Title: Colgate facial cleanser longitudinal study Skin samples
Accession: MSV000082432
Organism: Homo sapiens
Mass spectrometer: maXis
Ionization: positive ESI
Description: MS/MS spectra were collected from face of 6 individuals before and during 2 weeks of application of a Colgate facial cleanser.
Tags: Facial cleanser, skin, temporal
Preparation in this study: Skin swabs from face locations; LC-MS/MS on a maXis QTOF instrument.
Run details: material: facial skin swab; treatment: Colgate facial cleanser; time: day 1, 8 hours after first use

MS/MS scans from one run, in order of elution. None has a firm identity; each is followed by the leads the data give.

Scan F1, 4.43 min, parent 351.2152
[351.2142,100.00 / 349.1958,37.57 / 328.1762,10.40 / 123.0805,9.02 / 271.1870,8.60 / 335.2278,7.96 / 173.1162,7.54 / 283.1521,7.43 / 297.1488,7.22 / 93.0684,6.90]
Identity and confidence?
Ion formula probably C20H31O5+. A better scan would help confirm this.

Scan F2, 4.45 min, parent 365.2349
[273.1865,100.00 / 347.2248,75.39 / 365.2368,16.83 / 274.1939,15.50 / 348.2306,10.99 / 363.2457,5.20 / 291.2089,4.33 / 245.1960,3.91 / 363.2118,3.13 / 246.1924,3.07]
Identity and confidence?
Ion formula probably C21H33O5+. A better scan would help confirm this.

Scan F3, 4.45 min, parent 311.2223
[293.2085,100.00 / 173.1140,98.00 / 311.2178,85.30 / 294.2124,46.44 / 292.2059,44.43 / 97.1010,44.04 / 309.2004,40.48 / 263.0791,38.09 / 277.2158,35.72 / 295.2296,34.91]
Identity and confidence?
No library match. No confident formula. Fragments with one fitting formula: 97.1010 C7H13+.

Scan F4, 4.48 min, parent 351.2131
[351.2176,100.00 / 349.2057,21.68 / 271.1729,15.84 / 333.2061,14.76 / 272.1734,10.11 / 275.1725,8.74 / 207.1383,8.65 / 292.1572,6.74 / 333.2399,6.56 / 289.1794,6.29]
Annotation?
Ion formula probably C20H31O5+. A better scan would help confirm this.

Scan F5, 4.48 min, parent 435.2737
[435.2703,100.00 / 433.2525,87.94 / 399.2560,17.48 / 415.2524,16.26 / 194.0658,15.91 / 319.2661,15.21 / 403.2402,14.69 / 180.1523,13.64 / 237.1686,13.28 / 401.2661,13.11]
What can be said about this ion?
Ion formula probably C25H39O6+. A better scan would help confirm this.

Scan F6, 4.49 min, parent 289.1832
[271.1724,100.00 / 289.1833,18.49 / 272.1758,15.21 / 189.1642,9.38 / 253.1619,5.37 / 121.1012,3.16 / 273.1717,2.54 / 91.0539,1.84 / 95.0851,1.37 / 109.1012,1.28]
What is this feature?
Ion C15H29O3S+, likely [M+H]+ of C15H28O3S; structure open. A better scan would help confirm this. (p = 0.74).
Peak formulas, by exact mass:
- 189.1642 = C14H21+ (loss of CH8O3S)
- 253.1619 = C15H25OS+ (loss of 2 H2O)
- 271.1724 = C15H27O2S+ (loss of H2O)
- 289.1833 = C15H29O3S+ (precursor)

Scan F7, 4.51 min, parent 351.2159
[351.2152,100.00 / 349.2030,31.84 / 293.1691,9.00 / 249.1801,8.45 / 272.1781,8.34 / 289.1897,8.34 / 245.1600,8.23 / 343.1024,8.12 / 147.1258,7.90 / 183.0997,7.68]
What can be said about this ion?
Ion formula probably C20H31O5+.

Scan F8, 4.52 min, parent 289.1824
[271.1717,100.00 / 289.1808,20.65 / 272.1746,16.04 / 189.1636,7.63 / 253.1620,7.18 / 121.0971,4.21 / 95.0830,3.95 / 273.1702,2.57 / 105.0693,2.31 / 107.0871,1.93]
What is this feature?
Ion formula probably C15H29O3S+. A better scan would help confirm this. (p = 0.70).
Ranked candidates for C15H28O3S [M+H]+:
- CCCCCCCC1(O)CC2CCCC(C1)S2(=O)=O 13%
- CCCCCCCCC1(O)CC2CCC(C1)S2(=O)=O 10%
- CC(C)CSCC(O)C1CCOC2(CCOCC2)C1 3%
- other 74%
Peak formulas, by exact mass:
- 189.1636 = C14H21+ (loss of CH8O3S)
- 253.1620 = C15H25OS+ (loss of 2 H2O)
- 271.1717 = C15H27O2S+ (loss of H2O)
- 289.1808 = C15H29O3S+ (precursor)

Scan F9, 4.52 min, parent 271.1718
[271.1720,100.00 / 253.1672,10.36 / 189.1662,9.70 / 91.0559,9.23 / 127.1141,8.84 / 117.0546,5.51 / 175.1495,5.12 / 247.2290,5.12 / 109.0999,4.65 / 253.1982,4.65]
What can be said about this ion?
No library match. No confident formula.

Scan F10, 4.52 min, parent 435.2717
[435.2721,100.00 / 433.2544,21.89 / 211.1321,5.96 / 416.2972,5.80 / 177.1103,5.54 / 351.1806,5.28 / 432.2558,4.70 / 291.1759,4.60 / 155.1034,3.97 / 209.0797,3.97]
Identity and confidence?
Ion formula probably C25H39O6+. A better scan would help confirm this.

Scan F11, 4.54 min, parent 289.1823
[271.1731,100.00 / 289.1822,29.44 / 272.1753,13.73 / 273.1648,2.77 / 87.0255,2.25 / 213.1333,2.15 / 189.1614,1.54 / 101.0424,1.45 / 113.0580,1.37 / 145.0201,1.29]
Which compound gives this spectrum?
Ion formula probably C15H29O3S+. A better scan would help confirm this. (p = 0.69).
Ranked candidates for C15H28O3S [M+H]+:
- CCCCCCCC1(O)CC2CCCC(C1)S2(=O)=O 13%
- CCCCCCCCC1(O)CC2CCC(C1)S2(=O)=O 10%
- CC(C)CSCC(O)C1CCOC2(CCOCC2)C1 3%
- other 74%
Peak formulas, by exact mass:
- 271.1731 = C15H27O2S+ (loss of H2O)
- 289.1822 = C15H29O3S+ (precursor)

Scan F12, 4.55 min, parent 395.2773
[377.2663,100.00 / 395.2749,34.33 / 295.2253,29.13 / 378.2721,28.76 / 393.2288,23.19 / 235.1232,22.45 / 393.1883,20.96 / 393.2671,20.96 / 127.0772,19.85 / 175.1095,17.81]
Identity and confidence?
Ion formula probably C23H39O5+. A better scan would help confirm this. Much of the strong signal is not assigned to this ion.

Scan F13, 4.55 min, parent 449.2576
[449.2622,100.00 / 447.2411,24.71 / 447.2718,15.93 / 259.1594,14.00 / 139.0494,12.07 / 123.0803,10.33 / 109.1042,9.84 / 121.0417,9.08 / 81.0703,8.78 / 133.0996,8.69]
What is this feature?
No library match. No confident formula. Fragments with one fitting formula: 81.0703 C6H9+.

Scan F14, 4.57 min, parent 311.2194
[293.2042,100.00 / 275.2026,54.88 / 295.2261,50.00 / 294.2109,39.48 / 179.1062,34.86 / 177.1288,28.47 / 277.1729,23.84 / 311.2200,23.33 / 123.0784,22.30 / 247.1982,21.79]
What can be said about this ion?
The ion is C18H31O4+. A better scan would help confirm this.

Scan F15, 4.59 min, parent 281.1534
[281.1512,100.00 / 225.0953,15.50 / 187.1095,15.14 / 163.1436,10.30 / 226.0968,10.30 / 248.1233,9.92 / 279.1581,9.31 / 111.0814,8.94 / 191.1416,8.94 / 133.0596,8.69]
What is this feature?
Ion formula probably C19H21O2+.

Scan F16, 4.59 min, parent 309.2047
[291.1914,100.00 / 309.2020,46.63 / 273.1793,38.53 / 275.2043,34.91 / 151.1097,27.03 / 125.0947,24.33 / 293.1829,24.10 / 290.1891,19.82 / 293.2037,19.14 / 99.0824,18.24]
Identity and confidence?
The ion is C18H29O4+. A better scan would help confirm this. Much of the strong signal is not assigned to this ion.

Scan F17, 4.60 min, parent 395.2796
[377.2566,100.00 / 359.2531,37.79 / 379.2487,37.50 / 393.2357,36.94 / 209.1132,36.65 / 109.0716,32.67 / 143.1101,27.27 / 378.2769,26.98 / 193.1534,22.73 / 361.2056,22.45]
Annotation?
Ion formula probably C23H39O5+. A better scan would help confirm this. Much of the strong signal is not assigned to this ion.

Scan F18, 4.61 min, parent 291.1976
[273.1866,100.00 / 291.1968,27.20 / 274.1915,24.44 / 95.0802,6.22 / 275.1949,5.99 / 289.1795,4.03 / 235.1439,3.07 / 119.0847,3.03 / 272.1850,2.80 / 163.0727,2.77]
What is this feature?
Ion formula probably C18H27O3+. A better scan would help confirm this.

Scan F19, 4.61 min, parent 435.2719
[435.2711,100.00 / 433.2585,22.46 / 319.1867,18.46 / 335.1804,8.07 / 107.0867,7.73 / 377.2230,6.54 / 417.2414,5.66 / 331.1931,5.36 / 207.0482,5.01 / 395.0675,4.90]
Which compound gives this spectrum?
Ion formula probably C25H39O6+. A better scan would help confirm this.

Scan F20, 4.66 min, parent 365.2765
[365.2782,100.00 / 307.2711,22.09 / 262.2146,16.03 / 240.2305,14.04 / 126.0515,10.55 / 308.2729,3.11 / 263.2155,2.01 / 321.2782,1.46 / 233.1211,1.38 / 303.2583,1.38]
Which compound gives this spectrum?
[M+Na]+ of C19H38N2O3; a weak lead is Lauramidopropyl betaine, CCCCCCCCCCCC(=O)NCCC[N+](C)(C)CC(=O)[O-] or something close to it. A better scan would help confirm this. (p = 0.57).
Ranked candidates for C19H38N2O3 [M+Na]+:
- Lauramidopropyl betaine, CCCCCCCCCCCC(=O)NCCC[N+](C)(C)CC(=O)[O-] 57%
- other 43%
Peak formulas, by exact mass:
- 126.0515 = C4H9NNaO2+
- 240.2305 = C15H30NO+ (loss of C4H8NNaO2)
- 365.2782 = C19H38N2NaO3+ (precursor)

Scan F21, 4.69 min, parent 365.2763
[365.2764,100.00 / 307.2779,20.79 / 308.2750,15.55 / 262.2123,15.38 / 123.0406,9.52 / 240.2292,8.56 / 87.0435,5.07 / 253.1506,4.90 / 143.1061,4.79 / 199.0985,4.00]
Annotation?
Ion formula probably C19H38N2NaO3+.

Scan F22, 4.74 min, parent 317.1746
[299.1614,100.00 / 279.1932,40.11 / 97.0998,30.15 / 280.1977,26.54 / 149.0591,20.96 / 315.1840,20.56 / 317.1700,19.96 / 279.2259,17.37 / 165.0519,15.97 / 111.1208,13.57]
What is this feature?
Ion C19H25O4+, likely [M+H]+ of C19H24O4; structure open.

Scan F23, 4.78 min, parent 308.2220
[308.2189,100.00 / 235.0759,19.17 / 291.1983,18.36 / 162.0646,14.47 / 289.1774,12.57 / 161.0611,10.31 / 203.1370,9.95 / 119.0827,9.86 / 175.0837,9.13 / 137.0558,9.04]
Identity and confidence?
Ion formula probably C18H30NO3+.

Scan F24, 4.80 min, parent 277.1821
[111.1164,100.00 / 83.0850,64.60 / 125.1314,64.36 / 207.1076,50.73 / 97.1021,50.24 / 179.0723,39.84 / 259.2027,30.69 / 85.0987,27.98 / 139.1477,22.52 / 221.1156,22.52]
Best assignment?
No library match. Tentative formulas, best first: C14H29O3S+, score 0.14. Fragments with one fitting formula: 139.1477 C10H19+, 125.1314 C9H17+, 111.1164 C8H15+, 97.1021 C7H13+, 83.0850 C6H11+.

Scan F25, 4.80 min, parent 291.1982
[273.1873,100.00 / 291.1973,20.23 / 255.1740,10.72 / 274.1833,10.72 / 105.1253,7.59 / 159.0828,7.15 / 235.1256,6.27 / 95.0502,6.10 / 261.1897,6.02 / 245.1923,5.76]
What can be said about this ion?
Ion C15H31O3S+, likely [M+H]+ of C15H30O3S; structure open. A better scan would help confirm this. (p = 0.72).
Peak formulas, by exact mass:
- 95.0502 = C6H7O+ (loss of C9H24O2S)
- 159.0828 = C8H15OS+ (loss of C7H16O2)
- 245.1923 = C14H29OS+ (loss of CH2O2)
- 273.1873 = C15H29O2S+ (loss of H2O)
- 291.1973 = C15H31O3S+ (precursor)

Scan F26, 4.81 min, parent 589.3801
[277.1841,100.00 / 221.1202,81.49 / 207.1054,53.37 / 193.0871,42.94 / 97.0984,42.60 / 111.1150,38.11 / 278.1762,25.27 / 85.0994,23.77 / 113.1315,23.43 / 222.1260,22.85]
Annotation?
The ion is C28H61O8S2+. A better scan would help confirm this. (p = 0.94).
Peak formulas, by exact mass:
- 113.1315 = C8H17+
- 193.0871 = C8H17O3S+
- 207.1054 = C9H19O3S+
- 221.1202 = C10H21O3S+
- 277.1841 = C14H29O3S+

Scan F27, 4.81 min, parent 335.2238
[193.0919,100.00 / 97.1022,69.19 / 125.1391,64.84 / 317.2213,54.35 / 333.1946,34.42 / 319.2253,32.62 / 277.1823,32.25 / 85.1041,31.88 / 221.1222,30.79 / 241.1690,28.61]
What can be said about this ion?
Ion formula probably C20H31O4+. A better scan would help confirm this. Much of the strong signal is not assigned to this ion.

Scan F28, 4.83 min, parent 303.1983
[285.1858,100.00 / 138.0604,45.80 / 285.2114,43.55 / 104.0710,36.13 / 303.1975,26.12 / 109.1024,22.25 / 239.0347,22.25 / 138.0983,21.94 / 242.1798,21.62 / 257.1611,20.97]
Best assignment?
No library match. No confident formula. Precursor loses H2O to 285.1858. Fragments with one fitting formula: 104.0710 C4H10NO2+.

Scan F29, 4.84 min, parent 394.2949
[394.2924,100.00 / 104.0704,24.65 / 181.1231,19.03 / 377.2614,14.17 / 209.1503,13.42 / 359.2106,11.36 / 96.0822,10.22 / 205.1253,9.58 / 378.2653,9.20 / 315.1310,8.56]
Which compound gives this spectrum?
Ion formula probably C23H40NO4+. A better scan would help confirm this.

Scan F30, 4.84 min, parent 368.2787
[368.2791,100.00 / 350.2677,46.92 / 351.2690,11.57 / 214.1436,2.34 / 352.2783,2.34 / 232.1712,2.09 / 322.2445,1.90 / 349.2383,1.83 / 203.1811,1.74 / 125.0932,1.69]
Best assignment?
Ion formula probably C21H38NO4+. (p = 0.89).
Peak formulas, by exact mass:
- 214.1436 = C11H20NO3+ (loss of C10H18O)
- 350.2677 = C21H36NO3+ (loss of H2O)
- 368.2791 = C21H38NO4+ (precursor)

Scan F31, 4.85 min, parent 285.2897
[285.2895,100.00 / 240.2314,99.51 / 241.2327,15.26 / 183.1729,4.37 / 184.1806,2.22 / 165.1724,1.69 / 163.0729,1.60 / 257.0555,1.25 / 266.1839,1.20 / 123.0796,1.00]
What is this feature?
[M+H]+ of C17H36N2O; probably N-[3-(Dimethylamino)propyl]dodecanamide, CCCCCCCCCCCC(=O)NCCCN(C)C or a near isomer. Class: Fatty Acyls. (p = 0.90).
Ranked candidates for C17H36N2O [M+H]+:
- N-[3-(Dimethylamino)propyl]dodecanamide, CCCCCCCCCCCC(=O)NCCCN(C)C 90%
- other 10%
Peak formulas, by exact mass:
- 183.1729 = C12H23O+ (loss of C5H14N2)
- 240.2314 = C15H30NO+ (loss of C2H7N)
- 285.2895 = C17H37N2O+ (precursor)

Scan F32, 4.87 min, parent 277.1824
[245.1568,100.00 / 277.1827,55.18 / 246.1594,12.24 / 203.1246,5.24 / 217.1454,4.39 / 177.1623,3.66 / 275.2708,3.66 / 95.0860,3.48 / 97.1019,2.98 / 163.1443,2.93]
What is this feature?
Ion formula probably C14H29O3S+. A better scan would help confirm this. (p = 0.88).
Peak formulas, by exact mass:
- 245.1568 = C13H25O2S+ (loss of CH4O)
- 277.1827 = C14H29O3S+ (precursor)

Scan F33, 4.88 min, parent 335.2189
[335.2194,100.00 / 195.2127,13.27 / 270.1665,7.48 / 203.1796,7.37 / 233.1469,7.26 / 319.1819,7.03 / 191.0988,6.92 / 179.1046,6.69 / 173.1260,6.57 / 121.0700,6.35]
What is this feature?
Ion formula probably C20H31O4+. A better scan would help confirm this.

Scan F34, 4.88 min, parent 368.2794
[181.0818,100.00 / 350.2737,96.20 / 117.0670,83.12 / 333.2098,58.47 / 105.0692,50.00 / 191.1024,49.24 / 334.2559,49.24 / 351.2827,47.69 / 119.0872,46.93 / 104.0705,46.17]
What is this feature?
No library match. No confident formula. Fragments with one fitting formula: 105.0692 C8H9+, 104.0705 C4H10NO2+.
